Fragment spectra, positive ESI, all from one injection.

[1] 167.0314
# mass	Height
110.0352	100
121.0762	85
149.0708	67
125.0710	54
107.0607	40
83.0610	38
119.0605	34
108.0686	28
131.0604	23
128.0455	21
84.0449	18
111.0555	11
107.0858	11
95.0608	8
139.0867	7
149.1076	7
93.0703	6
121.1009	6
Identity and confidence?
Composition C6H8NaO4+; not identified further. Another ion of the same compound would help confirm this. Much of the strong signal is not assigned to this ion. Retention 402 s.

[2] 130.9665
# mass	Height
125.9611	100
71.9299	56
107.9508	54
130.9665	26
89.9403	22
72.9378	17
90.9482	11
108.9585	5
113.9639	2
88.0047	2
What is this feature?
Reads as inorganic or metal-containing ion. Retention 396 s.

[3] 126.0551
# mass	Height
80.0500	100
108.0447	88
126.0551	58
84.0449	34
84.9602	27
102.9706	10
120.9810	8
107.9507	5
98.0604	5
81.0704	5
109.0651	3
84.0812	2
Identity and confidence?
C6H8NO2+; most likely C6H7NO2 as [M+H]+. No structure assigned. Retention 405 s.
Candidates for C6H7NO2 [M+H]+, with the chance of each: 0.19 4-Aminocatechol, Nc1ccc(O)c(O)c1; 0.81 not listed
Peaks: 80.0500 = C5H6N+ loss of CH2O2; 84.0449 = C4H6NO+ loss of C2H2O; 98.0604 = C5H8NO+ loss of CO; 108.0447 = C6H6NO+ loss of H2O; 126.0551 = precursor

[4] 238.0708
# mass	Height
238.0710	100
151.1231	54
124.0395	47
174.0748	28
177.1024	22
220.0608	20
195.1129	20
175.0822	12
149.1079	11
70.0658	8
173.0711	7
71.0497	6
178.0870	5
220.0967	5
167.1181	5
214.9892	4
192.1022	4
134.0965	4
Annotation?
Ion formula probably C11H12NO5+. Another ion of the same compound would help confirm this. Retention 389 s.

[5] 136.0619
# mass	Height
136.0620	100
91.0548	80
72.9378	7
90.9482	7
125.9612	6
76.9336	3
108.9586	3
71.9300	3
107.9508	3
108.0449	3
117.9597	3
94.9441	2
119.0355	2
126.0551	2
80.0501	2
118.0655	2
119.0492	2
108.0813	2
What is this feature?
Ion formula probably C5H6N5+. Retention 403 s.

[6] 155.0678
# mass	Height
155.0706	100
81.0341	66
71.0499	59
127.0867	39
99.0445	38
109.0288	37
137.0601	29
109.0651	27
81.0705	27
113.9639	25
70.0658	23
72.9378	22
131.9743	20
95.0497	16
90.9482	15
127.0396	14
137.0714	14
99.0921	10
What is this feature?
Fragments with one fitting formula: 109.0288 C6H5O2+, 99.0445 C5H7O2+. Retention 399 s.

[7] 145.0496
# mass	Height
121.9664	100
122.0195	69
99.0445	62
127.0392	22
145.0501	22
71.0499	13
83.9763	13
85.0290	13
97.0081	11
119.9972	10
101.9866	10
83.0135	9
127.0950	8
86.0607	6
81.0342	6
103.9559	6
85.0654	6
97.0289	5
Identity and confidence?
Composition C6H9O4+; not identified further. Much of the strong signal is not assigned to this ion. Retention 391 s.

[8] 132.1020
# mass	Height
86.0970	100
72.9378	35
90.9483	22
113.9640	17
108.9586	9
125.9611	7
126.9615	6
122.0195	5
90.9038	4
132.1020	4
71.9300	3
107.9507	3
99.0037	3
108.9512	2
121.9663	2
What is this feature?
Tentatively Leucine, CC(C)CC(N)C(=O)O or a related isomer (C6H13NO2, [M+H]+). Class: Carboxylic acids and derivatives. Retention 407 s.
Candidates for C6H13NO2 [M+H]+, with the chance of each: 0.68 Leucine, CC(C)CC(N)C(=O)O; 0.06 Isoleucine, CCC(C)C(N)C(=O)O; 0.26 not listed
Peaks: 86.0970 = C5H12N+ loss of CH2O2; 132.1020 = precursor

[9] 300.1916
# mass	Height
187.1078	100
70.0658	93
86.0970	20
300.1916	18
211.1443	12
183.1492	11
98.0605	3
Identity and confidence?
C14H26N3O4+; most likely C14H25N3O4 as [M+H]+. No structure assigned. Class: Carboxylic acids and derivatives. Retention 405 s.
Candidates for C14H25N3O4 [M+H]+, with the chance of each: 0.16 Ile-Pro-Ala, CCC(C)C(N)C(=O)N1CCCC1C(=O)NC(C)C(=O)O; 0.11 Leu-Pro-Ala, CC(C)CC(N)C(=O)N1CCCC1C(=O)NC(C)C(=O)O; 0.73 not listed
Peaks: 70.0658 = C4H8N+; 86.0970 = C5H12N+; 183.1492 = C10H19N2O+ loss of C4H7NO3; 187.1078 = C8H15N2O3+ loss of C6H11NO; 211.1443 = C11H19N2O2+ loss of C3H7NO2; 300.1916 = precursor

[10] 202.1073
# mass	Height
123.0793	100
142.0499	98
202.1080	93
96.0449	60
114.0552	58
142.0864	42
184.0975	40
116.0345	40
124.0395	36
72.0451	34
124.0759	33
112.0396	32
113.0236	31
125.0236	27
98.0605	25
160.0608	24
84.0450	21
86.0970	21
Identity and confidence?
Composition C9H16NO4+; not identified further. Retention 384 s.
Peaks: 72.0451 = C3H6NO+ loss of C6H10O3; 84.0450 = C4H6NO+ loss of C5H10O3; 86.0970 = C5H12N+ loss of C4H4O4; 96.0449 = C5H6NO+ loss of C4H10O3; 98.0605 = C5H8NO+ loss of C4H8O3; 112.0396 = C5H6NO2+ loss of C4H10O2; 113.0236 = C5H5O3+ loss of C4H11NO; 114.0552 = C5H8NO2+ loss of C4H8O2; 116.0345 = C4H6NO3+ loss of C5H10O; 124.0395 = C6H6NO2+ loss of C3H10O2; 124.0759 = C7H10NO+ loss of C2H6O3; 125.0236 = C6H5O3+ loss of C3H11NO; 142.0499 = C6H8NO3+ loss of C3H8O; 142.0864 = C7H12NO2+ loss of C2H4O2; 160.0608 = C6H10NO4+ loss of C3H6; 184.0975 = C9H14NO3+ loss of H2O; 202.1080 = precursor

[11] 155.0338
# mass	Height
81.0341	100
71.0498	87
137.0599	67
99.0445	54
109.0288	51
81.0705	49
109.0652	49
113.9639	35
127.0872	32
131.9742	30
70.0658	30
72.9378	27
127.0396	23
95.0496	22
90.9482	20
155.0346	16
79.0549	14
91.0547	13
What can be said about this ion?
Losses from the precursor: CO to 127.0396, CH2O2 to 109.0288, C2H2O3 to 81.0341. Fragments with one fitting formula: 127.0396 C6H7O3+, 109.0288 C6H5O2+, 99.0445 C5H7O2+, 95.0496 C6H7O+. Retention 395 s.

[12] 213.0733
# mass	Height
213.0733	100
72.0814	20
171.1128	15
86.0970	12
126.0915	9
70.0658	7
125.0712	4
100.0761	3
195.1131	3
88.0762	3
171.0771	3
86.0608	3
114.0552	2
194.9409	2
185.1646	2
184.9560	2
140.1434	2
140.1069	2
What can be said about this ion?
Fragments with one fitting formula: 171.0771 C7H11N2O3+. Retention 384 s.

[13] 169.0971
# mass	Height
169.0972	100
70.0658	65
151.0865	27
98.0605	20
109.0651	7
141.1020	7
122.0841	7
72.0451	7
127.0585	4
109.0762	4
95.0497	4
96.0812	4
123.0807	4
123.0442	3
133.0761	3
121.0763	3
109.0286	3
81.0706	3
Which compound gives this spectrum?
Tentatively Cyclo(-Ala-Pro), CC1N=C(O)C2CCCN2C1=O (C8H12N2O2, [M+H]+). Retention 385 s.
Candidates for C8H12N2O2 [M+H]+, with the chance of each: 0.53 Cyclo(-Ala-Pro), CC1N=C(O)C2CCCN2C1=O; 0.03 N-ethenyl-N-[2-[ethenyl(formyl)amino]ethyl]formamide, C=CN(C=O)CCN(C=C)C=O; 0.03 3-[2-[[(Z)-3-oxoprop-1-enyl]amino]ethylamino]prop-2-enal, O=CC=CNCCNC=CC=O; 0.41 not listed
Peaks: 70.0658 = C4H8N+ loss of C4H5NO2; 72.0451 = C3H6NO+ loss of C5H7NO; 81.0706 = C6H9+ loss of C2H4N2O2; 95.0497 = C6H7O+ loss of C2H6N2O; 96.0812 = C6H10N+ loss of C2H3NO2; 98.0605 = C5H8NO+ loss of C3H5NO; 109.0286 = C6H5O2+ loss of C2H8N2; 109.0651 = C7H9O+ loss of CH4N2O; 109.0762 = C6H9N2+ loss of C2H4O2; 121.0763 = C7H9N2+ loss of CH4O2; 122.0841 = C7H10N2+•; 123.0442 = C7H7O2+ loss of CH6N2; 133.0761 = C8H9N2+ loss of 2 H2O; 141.1020 = C7H13N2O+ loss of CO; 151.0865 = C8H11N2O+ loss of H2O; 169.0972 = precursor

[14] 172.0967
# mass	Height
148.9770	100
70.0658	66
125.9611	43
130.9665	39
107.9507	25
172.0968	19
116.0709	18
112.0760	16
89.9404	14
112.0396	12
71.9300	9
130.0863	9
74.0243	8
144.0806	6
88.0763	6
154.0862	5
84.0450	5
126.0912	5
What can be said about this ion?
C8H14NO3+; most likely C8H13NO3 as [M+H]+. No structure assigned. Much of the strong signal is not assigned to this ion. Retention 398 s.

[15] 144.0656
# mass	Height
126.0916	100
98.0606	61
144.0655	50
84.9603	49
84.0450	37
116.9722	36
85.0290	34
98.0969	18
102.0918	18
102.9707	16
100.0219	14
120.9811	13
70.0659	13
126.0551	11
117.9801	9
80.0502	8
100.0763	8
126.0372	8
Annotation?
Composition C6H10NO3+; not identified further. Retention 389 s.

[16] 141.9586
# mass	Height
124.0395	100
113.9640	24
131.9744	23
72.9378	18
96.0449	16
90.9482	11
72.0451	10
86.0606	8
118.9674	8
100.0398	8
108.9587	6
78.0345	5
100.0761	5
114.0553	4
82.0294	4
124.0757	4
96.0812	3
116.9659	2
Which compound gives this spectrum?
Reads as inorganic or metal-containing ion. A better scan would help confirm this. Retention 388 s.

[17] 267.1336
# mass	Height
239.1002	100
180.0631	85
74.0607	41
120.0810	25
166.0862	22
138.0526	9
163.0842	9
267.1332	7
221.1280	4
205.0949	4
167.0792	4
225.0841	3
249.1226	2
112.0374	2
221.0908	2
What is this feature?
Composition C13H19N2O4+; not identified further. Retention 385 s.

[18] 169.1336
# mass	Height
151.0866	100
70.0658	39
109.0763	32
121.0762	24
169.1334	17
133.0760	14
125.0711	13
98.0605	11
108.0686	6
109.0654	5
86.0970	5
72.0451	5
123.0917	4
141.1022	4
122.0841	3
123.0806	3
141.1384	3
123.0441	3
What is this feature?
Ion formula probably C9H17N2O+. Retention 401 s.
Peaks: 70.0658 = C4H8N+ loss of C5H9NO; 72.0451 = C3H6NO+ loss of C6H11N; 86.0970 = C5H12N+ loss of C4H5NO; 98.0605 = C5H8NO+ loss of C4H9N; 109.0654 = C7H9O+ loss of C2H8N2; 109.0763 = C6H9N2+ loss of C3H8O; 121.0762 = C7H9N2+ loss of C2H8O; 123.0917 = C7H11N2+ loss of C2H6O; 125.0711 = C6H9N2O+ loss of C3H8; 141.1022 = C7H13N2O+ loss of C2H4; 169.1334 = precursor

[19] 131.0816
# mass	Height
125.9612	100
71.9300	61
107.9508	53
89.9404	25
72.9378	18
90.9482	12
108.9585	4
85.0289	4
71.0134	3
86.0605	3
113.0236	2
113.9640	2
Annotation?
C5H11N2O2+; most likely C5H10N2O2 as [M+H]+. No structure assigned. Much of the strong signal is not assigned to this ion. Retention 384 s.

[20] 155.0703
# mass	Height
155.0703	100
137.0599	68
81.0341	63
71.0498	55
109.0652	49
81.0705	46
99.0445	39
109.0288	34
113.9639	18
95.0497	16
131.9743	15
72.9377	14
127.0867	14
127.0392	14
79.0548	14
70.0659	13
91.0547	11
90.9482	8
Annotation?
Losses from the precursor: H2O to 137.0599, CH2O2 to 109.0652, C2H6O to 109.0288, C2H2O3 to 81.0705. Fragments with one fitting formula: 137.0599 C8H9O2+, 127.0392 C6H7O3+, 109.0652 C7H9O+, 109.0288 C6H5O2+, 99.0445 C5H7O2+, 95.0497 C6H7O+, 91.0547 C7H7+, 81.0705 C6H9+, 79.0548 C6H7+. Retention 388 s.

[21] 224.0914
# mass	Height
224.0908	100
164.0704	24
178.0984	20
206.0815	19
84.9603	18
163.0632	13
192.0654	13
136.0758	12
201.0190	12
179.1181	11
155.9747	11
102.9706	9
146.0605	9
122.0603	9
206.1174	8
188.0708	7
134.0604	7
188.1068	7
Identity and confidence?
C11H14NO4+; most likely C11H13NO4 as [M+H]+. No structure assigned. Retention 386 s.

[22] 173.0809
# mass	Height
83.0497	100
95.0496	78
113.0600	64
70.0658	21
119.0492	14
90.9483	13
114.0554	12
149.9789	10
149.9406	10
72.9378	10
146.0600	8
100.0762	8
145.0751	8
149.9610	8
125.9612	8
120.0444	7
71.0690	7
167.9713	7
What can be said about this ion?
Losses from the precursor: 3 H2O to 119.0492, C2H4O2 to 113.0600. Fragments with one fitting formula: 114.0554 C5H8NO2+, 113.0600 C6H9O2+, 100.0762 C5H10NO+, 95.0496 C6H7O+, 83.0497 C5H7O+. Retention 394 s.

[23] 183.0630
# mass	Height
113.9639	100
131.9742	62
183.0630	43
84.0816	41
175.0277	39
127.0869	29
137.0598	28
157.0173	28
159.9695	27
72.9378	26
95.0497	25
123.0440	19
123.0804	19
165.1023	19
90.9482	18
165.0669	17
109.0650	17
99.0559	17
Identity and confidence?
Not annotated. Retention 401 s.

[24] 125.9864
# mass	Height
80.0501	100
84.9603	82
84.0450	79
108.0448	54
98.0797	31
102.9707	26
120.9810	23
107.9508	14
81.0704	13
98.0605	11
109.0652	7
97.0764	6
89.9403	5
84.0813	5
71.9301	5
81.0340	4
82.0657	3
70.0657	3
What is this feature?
Reads as inorganic or metal-containing ion. A better scan would help confirm this. Retention 387 s.

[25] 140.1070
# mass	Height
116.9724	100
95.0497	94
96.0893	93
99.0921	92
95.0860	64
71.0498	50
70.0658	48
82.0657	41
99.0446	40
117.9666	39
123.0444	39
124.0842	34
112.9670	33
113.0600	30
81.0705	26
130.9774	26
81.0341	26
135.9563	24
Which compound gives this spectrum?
C8H14NO+; most likely C8H13NO as [M+H]+. No structure assigned. Much of the strong signal is not assigned to this ion. Retention 397 s.

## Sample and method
Organism or sample type: Streptomyces scabies
Instrument: Q Exactive
Study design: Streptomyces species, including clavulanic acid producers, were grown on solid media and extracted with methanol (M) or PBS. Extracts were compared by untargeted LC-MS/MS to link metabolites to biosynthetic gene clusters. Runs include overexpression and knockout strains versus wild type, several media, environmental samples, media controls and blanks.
Extract: methanol
Genotype: wild type
Medium: MYM
Project: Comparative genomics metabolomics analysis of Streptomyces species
